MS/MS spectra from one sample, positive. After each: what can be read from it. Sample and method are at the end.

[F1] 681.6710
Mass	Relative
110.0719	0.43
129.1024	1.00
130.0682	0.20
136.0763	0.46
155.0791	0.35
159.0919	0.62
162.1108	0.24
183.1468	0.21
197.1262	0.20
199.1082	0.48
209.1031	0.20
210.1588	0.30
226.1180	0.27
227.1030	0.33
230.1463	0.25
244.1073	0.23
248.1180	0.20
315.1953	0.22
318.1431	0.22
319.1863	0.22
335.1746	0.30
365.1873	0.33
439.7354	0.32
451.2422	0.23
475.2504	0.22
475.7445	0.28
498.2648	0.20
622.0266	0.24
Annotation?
Small ions: 136.0763 C8H10NO+. Retention 3.7 min.

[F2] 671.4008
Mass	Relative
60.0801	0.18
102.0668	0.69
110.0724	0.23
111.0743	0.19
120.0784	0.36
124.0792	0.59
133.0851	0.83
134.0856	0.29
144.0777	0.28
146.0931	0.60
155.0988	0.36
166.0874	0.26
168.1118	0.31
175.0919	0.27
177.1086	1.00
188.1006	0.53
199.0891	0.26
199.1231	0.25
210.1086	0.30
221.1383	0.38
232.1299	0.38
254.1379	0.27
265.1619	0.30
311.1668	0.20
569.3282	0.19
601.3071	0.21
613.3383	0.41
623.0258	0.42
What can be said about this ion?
Small ions: 60.0801 C3H10N+. Retention 5.7 min.

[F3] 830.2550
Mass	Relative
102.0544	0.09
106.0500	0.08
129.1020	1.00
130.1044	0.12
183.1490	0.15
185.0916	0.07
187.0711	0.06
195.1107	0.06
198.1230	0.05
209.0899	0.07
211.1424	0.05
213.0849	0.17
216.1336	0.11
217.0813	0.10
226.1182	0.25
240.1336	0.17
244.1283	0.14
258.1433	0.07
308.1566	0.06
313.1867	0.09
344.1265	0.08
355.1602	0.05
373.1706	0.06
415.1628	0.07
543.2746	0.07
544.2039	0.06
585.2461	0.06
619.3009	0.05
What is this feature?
Small ions: 106.0500 C3H8NO3+, 102.0544 C4H8NO2+. Retention 3.7 min.

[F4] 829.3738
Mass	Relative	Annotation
116.0700	0.98	C5H10NO2+
126.0352	0.26
129.1029	0.22
136.0739	1.00
169.1318	0.23
195.1121	0.23	C10H15N2O2+
205.0945	0.33
209.0885	0.22	C5H13N4O5+
244.1653	0.91	C11H22N3O3+
247.1077	0.23	C13H15N2O3+
275.0993	0.55
279.1375	0.25	C19H19O2+
287.1234	0.25
293.1102	0.38
300.1348	0.25
307.1289	0.26
419.7329	0.46
420.2242	0.23
436.1724	0.58
442.2723	0.32
468.2486	0.34
468.7559	0.47
469.2596	0.23
579.2278	0.24
718.2964	0.26	C38H44N3O11+
720.7892	0.30
741.4016	0.41
742.3946	0.24
What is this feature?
Tentative composition C43H53N6O11+. Confidence 0.54. Retention 4.4 min.

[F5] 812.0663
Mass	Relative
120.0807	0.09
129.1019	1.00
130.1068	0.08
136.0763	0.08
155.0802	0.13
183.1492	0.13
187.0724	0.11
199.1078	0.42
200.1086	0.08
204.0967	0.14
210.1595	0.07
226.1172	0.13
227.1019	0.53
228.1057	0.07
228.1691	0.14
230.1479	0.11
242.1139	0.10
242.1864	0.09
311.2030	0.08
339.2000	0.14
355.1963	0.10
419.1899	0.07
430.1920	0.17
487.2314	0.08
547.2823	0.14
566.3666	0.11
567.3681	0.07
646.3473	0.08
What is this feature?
Small ions: 136.0763 C8H10NO+. Retention 4.7 min.

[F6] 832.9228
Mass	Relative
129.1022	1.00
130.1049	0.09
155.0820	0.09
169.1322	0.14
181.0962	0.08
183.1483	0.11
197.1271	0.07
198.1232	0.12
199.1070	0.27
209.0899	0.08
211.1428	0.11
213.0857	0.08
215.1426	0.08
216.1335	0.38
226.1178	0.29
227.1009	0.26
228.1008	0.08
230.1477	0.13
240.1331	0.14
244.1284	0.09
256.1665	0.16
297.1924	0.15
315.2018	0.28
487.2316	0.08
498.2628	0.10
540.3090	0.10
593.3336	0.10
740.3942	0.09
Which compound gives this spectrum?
No confident match or formula. Retention 3.9 min.

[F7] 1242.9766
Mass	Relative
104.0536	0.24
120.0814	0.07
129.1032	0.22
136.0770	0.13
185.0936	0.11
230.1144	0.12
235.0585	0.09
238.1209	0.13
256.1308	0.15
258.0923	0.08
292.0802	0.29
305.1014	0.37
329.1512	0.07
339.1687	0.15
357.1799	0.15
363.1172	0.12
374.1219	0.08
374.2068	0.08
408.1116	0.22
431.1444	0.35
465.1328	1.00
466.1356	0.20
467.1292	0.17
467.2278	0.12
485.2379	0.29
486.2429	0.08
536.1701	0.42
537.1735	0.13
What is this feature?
No confident match or formula. Retention 5.4 min.

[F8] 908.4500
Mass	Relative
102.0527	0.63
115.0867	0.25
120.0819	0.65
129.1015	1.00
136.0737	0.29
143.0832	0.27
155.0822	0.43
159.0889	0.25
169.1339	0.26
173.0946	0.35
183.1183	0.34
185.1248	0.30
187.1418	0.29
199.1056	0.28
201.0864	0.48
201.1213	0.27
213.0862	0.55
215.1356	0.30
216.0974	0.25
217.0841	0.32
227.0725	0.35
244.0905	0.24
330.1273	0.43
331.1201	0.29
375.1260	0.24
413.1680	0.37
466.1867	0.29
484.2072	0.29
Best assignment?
Small ions: 115.0867 C5H11N2O+. Retention 5.9 min.

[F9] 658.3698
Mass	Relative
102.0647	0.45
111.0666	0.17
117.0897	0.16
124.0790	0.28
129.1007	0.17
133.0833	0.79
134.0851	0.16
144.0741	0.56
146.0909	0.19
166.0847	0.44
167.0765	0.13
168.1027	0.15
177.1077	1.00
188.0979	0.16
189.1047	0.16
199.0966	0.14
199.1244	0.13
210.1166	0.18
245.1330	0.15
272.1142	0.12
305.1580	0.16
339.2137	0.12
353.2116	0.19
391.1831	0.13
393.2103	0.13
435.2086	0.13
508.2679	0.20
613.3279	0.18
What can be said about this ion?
Small ions: 146.0909 C5H12N3O2+, 102.0647 C3H8N3O+. Retention 5.7 min.

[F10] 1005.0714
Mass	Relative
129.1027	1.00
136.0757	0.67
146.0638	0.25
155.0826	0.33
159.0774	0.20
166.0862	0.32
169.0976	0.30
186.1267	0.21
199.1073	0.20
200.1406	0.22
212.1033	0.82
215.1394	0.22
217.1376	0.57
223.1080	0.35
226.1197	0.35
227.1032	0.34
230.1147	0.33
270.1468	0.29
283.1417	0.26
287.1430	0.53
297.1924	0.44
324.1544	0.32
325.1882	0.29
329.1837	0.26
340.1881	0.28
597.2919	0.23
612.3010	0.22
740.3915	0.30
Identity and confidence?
Unknown. Retention 5.4 min.

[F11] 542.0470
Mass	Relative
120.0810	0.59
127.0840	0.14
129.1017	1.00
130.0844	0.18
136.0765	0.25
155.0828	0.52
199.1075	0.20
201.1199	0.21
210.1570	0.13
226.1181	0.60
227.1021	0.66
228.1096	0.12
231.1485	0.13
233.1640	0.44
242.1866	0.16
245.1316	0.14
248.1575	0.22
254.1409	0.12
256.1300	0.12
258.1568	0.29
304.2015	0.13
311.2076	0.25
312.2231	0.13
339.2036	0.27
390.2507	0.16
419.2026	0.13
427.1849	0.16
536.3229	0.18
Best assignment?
Small ions: 136.0765 C8H10NO+. Retention 4.6 min.

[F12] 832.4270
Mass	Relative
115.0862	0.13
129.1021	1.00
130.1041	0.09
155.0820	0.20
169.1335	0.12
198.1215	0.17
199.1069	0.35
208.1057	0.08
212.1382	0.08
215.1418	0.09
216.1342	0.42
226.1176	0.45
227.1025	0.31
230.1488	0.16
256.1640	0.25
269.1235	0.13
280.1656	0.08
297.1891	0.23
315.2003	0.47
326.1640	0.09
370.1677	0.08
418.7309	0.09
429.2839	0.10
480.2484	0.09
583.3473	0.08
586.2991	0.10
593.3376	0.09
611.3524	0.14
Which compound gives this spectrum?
Small ions: 115.0862 C5H11N2O+. Retention 3.9 min.

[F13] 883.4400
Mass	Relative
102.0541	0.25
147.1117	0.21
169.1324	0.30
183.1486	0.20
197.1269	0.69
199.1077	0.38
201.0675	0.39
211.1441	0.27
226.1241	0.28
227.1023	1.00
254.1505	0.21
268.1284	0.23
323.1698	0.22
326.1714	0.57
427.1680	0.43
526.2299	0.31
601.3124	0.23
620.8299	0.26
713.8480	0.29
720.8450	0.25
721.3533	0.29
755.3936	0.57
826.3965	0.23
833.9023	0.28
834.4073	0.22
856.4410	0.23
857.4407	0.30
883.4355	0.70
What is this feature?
Small ions: 147.1117 C6H15N2O2+, 102.0541 C4H8NO2+. Retention 3.8 min.

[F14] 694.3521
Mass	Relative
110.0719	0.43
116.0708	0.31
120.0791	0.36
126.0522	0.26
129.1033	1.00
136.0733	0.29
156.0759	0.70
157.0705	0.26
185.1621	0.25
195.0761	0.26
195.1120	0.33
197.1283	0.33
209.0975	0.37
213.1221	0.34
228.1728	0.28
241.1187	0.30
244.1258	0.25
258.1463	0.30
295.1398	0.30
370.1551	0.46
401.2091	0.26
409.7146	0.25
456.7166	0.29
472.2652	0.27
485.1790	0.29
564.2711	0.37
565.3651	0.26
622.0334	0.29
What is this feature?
Small ions: 116.0708 C5H10NO2+. Retention 4.2 min.

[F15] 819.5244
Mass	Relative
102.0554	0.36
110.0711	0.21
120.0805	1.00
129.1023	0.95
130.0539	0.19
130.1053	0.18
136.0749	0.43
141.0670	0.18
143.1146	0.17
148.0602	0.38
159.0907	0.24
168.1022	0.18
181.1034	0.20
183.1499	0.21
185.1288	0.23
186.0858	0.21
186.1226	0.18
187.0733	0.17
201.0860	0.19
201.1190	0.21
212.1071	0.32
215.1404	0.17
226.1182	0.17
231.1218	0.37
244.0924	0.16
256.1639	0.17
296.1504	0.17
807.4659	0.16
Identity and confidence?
Small ions: 102.0554 C4H8NO2+. Retention 6.0 min.

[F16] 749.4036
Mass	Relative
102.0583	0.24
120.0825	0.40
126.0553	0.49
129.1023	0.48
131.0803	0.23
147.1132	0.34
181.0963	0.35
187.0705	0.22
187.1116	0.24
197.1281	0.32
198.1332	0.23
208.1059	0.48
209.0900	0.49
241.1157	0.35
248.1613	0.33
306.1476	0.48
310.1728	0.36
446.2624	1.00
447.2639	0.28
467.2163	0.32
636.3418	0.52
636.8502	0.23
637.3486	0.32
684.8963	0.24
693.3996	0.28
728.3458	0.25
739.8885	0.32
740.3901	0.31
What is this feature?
Small ions: 131.0803 C5H11N2O2+. Retention 4.4 min.

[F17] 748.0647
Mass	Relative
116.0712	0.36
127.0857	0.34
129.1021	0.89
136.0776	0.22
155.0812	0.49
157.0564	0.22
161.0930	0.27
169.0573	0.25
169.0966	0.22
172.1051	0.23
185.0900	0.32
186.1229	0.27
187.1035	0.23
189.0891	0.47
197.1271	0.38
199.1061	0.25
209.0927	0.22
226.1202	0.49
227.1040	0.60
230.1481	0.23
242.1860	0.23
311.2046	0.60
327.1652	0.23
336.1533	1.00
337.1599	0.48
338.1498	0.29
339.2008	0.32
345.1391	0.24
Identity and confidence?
Small ions: 116.0712 C5H10NO2+. Retention 4.5 min.

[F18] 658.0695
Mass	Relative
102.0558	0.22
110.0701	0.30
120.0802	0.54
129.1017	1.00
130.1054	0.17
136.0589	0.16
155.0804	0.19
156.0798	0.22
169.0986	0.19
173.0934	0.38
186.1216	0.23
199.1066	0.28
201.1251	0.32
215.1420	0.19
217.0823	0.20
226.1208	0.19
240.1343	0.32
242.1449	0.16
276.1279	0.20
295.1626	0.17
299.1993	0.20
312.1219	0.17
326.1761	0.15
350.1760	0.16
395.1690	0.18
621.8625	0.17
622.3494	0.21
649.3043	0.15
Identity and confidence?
Small ions: 102.0558 C4H8NO2+. Retention 4.7 min.

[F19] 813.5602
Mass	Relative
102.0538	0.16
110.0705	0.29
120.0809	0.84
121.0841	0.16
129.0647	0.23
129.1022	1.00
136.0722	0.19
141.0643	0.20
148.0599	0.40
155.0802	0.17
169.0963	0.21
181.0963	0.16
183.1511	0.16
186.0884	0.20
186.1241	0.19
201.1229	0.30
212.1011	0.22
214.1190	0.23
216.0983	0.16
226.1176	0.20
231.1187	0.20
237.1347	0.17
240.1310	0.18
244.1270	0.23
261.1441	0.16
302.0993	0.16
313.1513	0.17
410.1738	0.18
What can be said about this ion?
Small ions: 102.0538 C4H8NO2+. Retention 6.0 min.

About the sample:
Source: Homo sapiens
Mass spectrometer: maXis
Preparation in this study: 2013 protocol into aqueous and organic fractions; UPLC-QTOF MS on a maXis instrument.
Material: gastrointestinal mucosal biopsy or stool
Method: aqueous extract, maXis
Data set: Human dataset
